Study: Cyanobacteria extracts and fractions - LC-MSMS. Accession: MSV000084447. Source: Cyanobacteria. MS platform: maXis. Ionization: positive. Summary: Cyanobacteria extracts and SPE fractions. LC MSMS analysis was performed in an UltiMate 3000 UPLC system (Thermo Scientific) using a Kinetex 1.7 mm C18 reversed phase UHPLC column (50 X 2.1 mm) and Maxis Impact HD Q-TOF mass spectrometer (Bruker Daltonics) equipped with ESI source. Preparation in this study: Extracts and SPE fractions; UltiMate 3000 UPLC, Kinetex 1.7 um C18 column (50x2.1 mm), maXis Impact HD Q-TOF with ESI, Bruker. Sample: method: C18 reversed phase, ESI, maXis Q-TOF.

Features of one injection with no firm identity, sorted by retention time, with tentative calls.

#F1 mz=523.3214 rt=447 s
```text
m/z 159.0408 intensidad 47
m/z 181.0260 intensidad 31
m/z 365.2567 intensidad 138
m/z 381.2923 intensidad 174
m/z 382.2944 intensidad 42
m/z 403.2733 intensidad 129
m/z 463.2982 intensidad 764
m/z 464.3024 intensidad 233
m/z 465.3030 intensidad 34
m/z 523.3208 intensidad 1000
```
Formula candidates: C28H47N2O5S+ (94% of fragment height). Losses from the precursor: C2H4O2 to 463.2982.

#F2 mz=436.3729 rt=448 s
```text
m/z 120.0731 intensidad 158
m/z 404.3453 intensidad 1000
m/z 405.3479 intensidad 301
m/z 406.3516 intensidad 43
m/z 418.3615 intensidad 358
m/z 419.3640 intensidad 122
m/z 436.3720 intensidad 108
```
Losses from the precursor: H2O to 418.3615, CH4O to 404.3453.

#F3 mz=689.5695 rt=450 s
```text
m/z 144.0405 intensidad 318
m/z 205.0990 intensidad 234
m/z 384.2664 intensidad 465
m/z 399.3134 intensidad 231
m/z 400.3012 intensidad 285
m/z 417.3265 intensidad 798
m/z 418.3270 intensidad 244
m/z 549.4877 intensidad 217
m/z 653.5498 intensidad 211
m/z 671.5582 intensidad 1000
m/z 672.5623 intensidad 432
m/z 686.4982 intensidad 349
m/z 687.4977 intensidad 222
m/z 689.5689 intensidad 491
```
Losses from the precursor: H2O to 671.5582, 2 H2O to 653.5498.
